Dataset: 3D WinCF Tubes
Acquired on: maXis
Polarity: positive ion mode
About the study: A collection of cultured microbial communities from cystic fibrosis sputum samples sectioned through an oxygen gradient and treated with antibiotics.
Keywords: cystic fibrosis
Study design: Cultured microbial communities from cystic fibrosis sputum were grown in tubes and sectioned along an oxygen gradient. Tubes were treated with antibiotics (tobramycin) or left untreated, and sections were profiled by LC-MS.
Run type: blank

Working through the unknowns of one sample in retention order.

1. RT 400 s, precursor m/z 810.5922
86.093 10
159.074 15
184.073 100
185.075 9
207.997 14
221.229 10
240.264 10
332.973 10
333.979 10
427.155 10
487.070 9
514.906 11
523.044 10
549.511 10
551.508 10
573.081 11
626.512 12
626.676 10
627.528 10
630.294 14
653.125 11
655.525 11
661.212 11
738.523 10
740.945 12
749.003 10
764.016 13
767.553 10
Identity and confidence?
Tentatively the lipid PC 38:4 (C46H84NO8P, [M+H]+). This scan alone may not settle the call. Estimated probability 0.67.
Peak formulas, by exact mass: 767.553 C44H80O8P+ (loss of C2H5N)

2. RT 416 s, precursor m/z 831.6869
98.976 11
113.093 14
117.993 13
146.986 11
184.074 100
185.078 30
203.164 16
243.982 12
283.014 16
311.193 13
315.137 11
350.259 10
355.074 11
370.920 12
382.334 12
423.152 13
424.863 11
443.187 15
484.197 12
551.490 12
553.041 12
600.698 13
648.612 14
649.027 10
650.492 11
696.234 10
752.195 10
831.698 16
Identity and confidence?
Ion formula probably C47H96N2O7P+. This scan alone may not settle the call.

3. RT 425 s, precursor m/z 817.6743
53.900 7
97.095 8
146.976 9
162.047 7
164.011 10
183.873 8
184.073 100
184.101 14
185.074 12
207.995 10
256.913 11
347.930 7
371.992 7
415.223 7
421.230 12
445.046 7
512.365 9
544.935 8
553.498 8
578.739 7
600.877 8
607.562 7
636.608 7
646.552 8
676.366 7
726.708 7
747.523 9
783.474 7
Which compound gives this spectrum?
Tentatively the lipid PC O-38:2 (C46H90NO7P, [M+NH4]+). This scan alone may not settle the call. Estimated probability 0.68.
Peak formulas, by exact mass: 646.552 C37H77NO5P+; 636.608 C44H78NO+; 512.365 C25H55NO7P+

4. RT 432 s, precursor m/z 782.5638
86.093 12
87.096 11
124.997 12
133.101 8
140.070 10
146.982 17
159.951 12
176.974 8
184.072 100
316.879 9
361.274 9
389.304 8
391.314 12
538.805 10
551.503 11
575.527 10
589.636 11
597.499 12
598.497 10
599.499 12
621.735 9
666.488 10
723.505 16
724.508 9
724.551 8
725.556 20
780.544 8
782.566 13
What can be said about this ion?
Ion formula probably C42H82NNaO8P+. Class: Glycerophospholipids. Estimated probability 0.66.
Peak formulas, by exact mass: 782.566 precursor; 361.274 C23H37O3+; 140.070 C7H10NO2+; 133.101 C10H13+

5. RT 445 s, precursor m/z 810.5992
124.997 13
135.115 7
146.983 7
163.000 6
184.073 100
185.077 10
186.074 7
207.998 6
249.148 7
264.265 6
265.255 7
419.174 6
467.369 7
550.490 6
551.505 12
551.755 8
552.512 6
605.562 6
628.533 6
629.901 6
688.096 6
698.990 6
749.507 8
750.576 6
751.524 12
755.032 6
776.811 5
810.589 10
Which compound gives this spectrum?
Probably PC 38:4, C46H84NO8P, as [M+H]+. Estimated probability 0.74.
Peak formulas, by exact mass: 810.589 precursor; 751.524 C43H76O8P+ (loss of C3H9N); 750.576 C44H81NO6P+ (loss of C2H4O2); 552.512 C38H66NO+; 550.490 C31H69NO4P+; 467.369 C28H51O5+; 249.148 C15H21O3+; 207.998 C5H7NO6P+; 186.074 C8H12NO4+; 163.000 CH8O7P+; 135.115 C10H15+

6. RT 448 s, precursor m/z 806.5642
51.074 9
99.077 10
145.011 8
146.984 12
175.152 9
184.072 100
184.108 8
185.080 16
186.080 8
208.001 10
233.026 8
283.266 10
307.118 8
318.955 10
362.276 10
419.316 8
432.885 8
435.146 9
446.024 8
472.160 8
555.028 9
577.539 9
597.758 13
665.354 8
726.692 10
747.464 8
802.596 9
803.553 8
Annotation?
Probably PC 38:6, C46H80NO8P, as [M+H]+. Estimated probability 0.74.
Peak formulas, by exact mass: 419.316 C26H43O4+; 185.080 C9H13O4+; 184.108 C6H19NO3P+

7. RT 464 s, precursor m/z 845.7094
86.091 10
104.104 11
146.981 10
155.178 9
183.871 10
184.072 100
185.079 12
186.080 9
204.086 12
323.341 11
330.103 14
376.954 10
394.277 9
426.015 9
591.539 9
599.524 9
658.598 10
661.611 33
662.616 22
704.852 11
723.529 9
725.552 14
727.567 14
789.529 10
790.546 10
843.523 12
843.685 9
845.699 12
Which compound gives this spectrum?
Probably PC O-40:2, C48H94NO7P, as [M+NH4]+. Estimated probability 0.74.
Peak formulas, by exact mass: 845.699 precursor; 591.539 C37H71N2O3+; 323.341 C21H43N2+; 185.079 C9H13O4+; 155.178 C11H23+

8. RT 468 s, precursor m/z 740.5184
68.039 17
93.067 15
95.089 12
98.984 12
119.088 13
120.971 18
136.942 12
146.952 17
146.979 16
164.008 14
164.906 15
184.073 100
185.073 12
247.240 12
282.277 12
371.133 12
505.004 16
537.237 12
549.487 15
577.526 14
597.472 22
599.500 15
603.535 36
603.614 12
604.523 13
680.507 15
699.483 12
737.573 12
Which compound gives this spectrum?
Ion formula probably C41H75NO8P+.

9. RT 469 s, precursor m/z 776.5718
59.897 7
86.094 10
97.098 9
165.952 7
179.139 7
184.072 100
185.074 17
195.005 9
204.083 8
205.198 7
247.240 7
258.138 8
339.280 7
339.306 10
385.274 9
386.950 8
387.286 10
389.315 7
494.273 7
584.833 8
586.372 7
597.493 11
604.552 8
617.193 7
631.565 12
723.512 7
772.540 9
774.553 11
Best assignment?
Ion formula probably C42H83NO9P+. This scan alone may not settle the call. Estimated probability 0.75.
Peak formulas, by exact mass: 631.565 C41H75O4+; 389.315 C22H46O3P+; 387.286 C25H39O3+; 385.274 C25H37O3+; 339.306 C25H39+; 247.240 C18H31+; 195.005 C5H8O6P+; 165.952 C2HNO6P+

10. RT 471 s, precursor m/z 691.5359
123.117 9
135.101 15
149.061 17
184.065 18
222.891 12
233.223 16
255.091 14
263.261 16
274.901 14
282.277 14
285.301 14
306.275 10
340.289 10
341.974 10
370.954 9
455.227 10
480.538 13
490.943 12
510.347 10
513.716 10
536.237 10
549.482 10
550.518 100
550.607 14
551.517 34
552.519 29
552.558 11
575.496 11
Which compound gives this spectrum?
Mass differences fit C2H8NO4P to 550.518. Fragments with one fitting formula: 135.101 C6H15O3+, 123.117 C9H15+.

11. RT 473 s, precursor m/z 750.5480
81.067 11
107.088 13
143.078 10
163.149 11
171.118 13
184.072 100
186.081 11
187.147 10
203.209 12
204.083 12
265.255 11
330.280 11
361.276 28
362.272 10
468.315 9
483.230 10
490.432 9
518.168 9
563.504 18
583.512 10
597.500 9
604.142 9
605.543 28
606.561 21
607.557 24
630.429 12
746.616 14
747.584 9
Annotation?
Ion formula probably C43H77NO7P+.
Peak formulas, by exact mass: 606.561 C42H72NO+; 597.500 C36H70O4P+; 330.280 C22H36NO+; 187.147 C14H19+

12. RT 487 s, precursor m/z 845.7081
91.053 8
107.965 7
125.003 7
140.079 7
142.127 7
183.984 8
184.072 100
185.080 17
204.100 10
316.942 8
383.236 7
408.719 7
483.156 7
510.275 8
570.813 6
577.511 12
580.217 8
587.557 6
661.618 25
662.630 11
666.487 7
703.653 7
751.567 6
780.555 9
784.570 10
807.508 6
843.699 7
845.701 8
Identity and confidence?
C48H98N2O7P+; most likely C48H94NO7P as [M+NH4]+. No structure assigned. Class: Glycerophospholipids. Estimated probability 0.74.
Peak formulas, by exact mass: 204.100 C12H14NO2+; 185.080 C9H13O4+; 91.053 C7H7+

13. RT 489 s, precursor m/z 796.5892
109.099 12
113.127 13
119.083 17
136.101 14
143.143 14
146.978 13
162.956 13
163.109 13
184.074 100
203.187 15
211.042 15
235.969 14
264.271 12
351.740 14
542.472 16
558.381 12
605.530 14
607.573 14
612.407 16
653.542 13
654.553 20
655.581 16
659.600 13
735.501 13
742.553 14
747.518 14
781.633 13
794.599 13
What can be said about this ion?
Ion formula probably C45H83NO8P+. This scan alone may not settle the call.

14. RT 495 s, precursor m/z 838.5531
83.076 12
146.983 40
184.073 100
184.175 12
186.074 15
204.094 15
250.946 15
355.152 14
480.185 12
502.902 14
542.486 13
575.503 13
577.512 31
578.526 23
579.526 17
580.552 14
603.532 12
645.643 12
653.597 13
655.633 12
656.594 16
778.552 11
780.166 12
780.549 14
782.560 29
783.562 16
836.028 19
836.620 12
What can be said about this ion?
Ion formula probably C46H81NO10P+. This scan alone may not settle the call. Estimated probability 0.73.
Peak formulas, by exact mass: 782.560 C44H81NO8P+ (loss of C2O2); 780.549 C44H79NO8P+ (loss of C2H2O2); 656.594 C43H78NO3+; 603.532 C39H71O4+; 575.503 C37H67O4+

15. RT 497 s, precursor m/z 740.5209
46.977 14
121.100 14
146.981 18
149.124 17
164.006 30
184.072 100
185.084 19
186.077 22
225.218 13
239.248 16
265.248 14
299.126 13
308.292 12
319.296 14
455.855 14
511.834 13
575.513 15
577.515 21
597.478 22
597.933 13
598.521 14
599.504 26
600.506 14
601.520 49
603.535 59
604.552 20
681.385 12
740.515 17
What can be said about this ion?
Ion formula probably C41H75NO8P+. Class: Glycerophospholipids. Estimated probability 0.80.
Peak formulas, by exact mass: 740.515 precursor; 603.535 C39H71O4+; 601.520 C39H69O4+; 600.506 C35H71NO4P+; 599.504 C39H67O4+; 598.521 C39H68NO3+; 577.515 C37H69O4+; 319.296 C22H39O+; 308.292 C20H38NO+; 121.100 C9H13+

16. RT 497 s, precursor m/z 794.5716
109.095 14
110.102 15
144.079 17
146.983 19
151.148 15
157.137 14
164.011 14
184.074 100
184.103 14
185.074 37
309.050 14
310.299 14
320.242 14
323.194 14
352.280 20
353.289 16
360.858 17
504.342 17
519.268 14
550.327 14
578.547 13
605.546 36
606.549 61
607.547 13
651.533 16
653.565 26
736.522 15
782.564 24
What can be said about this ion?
Ion formula probably C45H81NO8P+. Estimated probability 0.57.
Peak formulas, by exact mass: 736.522 C42H75NO7P+ (loss of C3H6O); 607.547 C42H71O2+; 605.546 C39H73O4+; 578.547 C37H72NO3+; 550.327 C30H49NO6P+; 504.342 C26H51NO6P+; 320.242 C16H34NO5+; 309.050 C14H14O6P+; 151.148 C11H19+

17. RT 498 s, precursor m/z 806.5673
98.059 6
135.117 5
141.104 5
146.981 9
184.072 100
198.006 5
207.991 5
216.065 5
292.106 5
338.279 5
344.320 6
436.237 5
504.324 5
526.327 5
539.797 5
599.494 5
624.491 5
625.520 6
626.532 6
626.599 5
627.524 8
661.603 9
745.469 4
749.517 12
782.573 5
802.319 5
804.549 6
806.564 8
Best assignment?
Probably PC 38:6, C46H80NO8P, as [M+H]+. Estimated probability 0.74.
Peak formulas, by exact mass: 806.564 precursor; 526.327 C28H49NO6P+; 504.324 C29H47NO4P+; 338.279 C17H41NO3P+; 216.065 C12H10NO3+; 135.117 C10H15+; 98.059 C5H8NO+

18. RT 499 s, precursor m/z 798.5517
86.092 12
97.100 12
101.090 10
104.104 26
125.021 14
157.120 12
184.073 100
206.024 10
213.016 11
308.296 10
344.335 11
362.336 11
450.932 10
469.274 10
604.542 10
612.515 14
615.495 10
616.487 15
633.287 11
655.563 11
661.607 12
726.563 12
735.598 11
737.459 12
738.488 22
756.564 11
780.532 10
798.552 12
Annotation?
Fragments with one fitting formula: 97.100 C7H13+.

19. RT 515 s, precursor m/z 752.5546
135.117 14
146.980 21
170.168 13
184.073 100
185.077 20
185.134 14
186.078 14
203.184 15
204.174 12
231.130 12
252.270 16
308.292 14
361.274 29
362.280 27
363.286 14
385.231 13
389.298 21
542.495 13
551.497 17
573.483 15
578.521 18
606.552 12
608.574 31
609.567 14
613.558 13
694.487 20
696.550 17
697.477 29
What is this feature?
Ion formula probably C43H79NO7P+.
Peak formulas, by exact mass: 613.558 C41H73O3+; 608.574 C42H74NO+; 578.521 C33H73NO4P+; 573.483 C37H65O4+; 363.286 C23H39O3+; 362.280 C19H41NO3P+; 361.274 C23H37O3+; 308.292 C20H38NO+; 252.270 C17H34N+; 204.174 C14H22N+; 135.117 C10H15+
